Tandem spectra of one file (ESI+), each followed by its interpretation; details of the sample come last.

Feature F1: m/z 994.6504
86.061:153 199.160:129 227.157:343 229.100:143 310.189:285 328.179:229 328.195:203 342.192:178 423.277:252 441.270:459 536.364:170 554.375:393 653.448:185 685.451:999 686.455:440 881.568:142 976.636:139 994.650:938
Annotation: Neutral losses: H2O to 976.636. Low-mass fragments fit 86.061 C4H8NO+. No confident formula. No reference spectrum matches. tR 351 s.

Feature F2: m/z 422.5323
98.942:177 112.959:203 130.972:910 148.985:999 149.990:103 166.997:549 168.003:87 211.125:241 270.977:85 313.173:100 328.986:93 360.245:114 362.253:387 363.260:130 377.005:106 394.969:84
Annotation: Likely inorganic or metal-containing ion. A better scan would help confirm this. Estimated probability 0.78. tR 318 s.

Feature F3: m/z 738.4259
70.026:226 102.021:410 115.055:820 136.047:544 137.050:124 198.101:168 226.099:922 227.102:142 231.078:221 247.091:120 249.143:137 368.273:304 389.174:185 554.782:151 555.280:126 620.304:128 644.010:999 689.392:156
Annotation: Low-mass fragments fit 115.055 C9H7+. No confident formula. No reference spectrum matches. tR 304 s.

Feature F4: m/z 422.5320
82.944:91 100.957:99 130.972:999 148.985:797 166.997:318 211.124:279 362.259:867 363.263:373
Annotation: Likely inorganic or metal-containing ion. A better scan would help confirm this. Estimated probability 0.78. tR 316 s.

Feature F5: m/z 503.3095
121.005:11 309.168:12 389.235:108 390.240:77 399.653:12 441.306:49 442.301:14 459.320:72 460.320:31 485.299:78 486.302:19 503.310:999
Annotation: Ion formula probably C26H44N2NaO6+. tR 328 s.

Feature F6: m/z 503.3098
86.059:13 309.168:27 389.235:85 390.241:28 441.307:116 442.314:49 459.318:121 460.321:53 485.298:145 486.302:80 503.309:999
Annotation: Ion formula probably C26H44N2NaO6+. Estimated probability 0.61. tR 343 s.
Peak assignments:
86.059 = C4H8NO+
309.168 = C15H26NaO5+ (loss of C11H18N2O)
441.307 = C25H42N2NaO3+ (loss of CH2O3)
459.318 = C25H44N2NaO4+ (loss of CO2)
485.298 = C26H42N2NaO5+ (loss of H2O)
503.309 = precursor

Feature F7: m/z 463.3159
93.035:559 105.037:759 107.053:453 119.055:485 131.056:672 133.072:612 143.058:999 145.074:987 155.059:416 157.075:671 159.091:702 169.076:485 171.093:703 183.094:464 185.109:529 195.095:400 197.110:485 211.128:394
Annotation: Low-mass fragments fit 169.076 C11H9N2+, 159.091 C10H11N2+. Possible markers: 159.091 (tryptophan immonium). No confident formula. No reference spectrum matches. tR 291 s.

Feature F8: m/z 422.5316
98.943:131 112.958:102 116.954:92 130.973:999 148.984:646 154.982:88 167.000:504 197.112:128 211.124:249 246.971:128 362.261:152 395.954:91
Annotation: Likely inorganic or metal-containing ion. Estimated probability 0.80. tR 321 s.

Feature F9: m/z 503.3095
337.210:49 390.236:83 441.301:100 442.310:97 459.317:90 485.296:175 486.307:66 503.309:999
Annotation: Ion formula probably C26H44N2NaO6+. tR 345 s.

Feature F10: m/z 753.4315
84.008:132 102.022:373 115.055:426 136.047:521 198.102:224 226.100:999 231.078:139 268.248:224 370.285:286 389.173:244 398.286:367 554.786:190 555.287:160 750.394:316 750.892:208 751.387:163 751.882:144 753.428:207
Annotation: Low-mass fragments fit 84.008 C3H2NO2+. No confident formula. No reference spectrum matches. tR 300 s.

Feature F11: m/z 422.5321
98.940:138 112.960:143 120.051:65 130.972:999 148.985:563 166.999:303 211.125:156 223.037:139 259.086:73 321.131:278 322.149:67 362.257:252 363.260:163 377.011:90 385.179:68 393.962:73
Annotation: Likely inorganic or metal-containing ion. A better scan would help confirm this. Estimated probability 0.78. tR 315 s.

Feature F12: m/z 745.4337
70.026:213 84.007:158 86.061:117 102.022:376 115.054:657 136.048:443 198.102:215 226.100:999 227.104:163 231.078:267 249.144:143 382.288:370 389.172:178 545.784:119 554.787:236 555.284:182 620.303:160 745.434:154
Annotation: Low-mass fragments fit 115.054 C9H7+. No confident formula. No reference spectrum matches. tR 309 s.

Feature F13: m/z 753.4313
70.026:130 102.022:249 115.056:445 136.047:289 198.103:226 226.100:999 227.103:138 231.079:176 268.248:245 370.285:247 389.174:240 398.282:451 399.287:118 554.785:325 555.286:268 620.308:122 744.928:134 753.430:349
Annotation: No confident formula. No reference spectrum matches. tR 293 s.

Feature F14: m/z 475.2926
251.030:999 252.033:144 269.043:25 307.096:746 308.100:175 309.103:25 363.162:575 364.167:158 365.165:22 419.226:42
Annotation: Ion formula probably C26H35N8O+. Another ion of the same compound would help confirm this. Some main peaks are unassigned, so the spectrum may be mixed. tR 342 s.

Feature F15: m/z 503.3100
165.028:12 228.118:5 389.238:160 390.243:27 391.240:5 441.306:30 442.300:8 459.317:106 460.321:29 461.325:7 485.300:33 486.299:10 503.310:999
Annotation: Ion formula probably C26H44N2NaO6+. tR 335 s.

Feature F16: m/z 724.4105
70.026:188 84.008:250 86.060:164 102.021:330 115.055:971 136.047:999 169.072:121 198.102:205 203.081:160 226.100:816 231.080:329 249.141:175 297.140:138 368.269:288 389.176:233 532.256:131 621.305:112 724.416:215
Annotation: Low-mass fragments fit 169.072 C6H9N4O2+, 86.060 C4H8NO+, 84.008 C3H2NO2+. No confident formula. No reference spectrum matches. tR 300 s.

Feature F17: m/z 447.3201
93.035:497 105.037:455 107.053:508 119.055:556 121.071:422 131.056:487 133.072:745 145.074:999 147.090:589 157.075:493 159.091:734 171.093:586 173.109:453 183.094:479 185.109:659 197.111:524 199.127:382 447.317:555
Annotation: Low-mass fragments fit 159.091 C10H11N2+. Possible markers: 159.091 (tryptophan immonium). No confident formula. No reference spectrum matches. tR 324 s.

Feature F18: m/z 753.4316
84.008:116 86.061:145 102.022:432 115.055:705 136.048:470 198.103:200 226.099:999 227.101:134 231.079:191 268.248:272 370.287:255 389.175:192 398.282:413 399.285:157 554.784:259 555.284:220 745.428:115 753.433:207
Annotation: Low-mass fragments fit 86.061 C4H8NO+, 84.008 C3H2NO2+. No confident formula. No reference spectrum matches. tR 298 s.

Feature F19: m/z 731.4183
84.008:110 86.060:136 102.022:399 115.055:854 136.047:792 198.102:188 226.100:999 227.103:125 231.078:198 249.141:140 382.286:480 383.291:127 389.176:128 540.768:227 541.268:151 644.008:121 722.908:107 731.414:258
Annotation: Low-mass fragments fit 86.060 C4H8NO+, 84.008 C3H2NO2+. No confident formula. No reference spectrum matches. tR 301 s.

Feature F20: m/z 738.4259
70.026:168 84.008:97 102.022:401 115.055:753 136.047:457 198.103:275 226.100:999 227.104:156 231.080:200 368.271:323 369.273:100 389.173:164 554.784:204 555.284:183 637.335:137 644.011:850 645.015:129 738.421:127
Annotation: Low-mass fragments fit 84.008 C3H2NO2+. No confident formula. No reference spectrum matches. tR 303 s.

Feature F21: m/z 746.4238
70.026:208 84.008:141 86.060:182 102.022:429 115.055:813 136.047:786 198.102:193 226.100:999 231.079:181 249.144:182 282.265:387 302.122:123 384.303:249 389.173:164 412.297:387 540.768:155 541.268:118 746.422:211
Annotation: Low-mass fragments fit 86.060 C4H8NO+, 84.008 C3H2NO2+. No confident formula. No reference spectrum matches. tR 299 s.

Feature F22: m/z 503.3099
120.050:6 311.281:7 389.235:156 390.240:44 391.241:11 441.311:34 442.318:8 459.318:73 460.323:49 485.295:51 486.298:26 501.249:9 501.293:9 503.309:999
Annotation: Ion formula probably C26H44N2NaO6+. tR 337 s.

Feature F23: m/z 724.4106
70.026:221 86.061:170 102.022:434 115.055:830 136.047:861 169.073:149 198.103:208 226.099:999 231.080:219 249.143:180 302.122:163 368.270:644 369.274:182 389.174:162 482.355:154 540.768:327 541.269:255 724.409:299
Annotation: Low-mass fragments fit 86.061 C4H8NO+. No confident formula. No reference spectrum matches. tR 294 s.

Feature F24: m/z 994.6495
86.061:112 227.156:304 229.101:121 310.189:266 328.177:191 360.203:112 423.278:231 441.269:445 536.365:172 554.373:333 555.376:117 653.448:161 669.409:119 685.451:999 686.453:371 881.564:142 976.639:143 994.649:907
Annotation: Neutral losses: H2O to 976.639. No confident formula. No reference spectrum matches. tR 349 s.

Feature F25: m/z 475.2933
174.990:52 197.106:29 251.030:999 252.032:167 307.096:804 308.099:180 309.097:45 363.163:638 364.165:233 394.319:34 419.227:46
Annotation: Ion formula probably C26H35N8O+. Another ion of the same compound would help confirm this. Some main peaks are unassigned, so the spectrum may be mixed. tR 344 s.

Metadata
Organism listed for the study: Skin microbe isolates
Mass spectrometer: impact HD
Sample: medium: TSB; material: culture extract of skin isolate; extract: SPE HLB, 100% MeOH elution; setting: human skin isolate
Title: Human Skin Microbiome Isolates
Tags: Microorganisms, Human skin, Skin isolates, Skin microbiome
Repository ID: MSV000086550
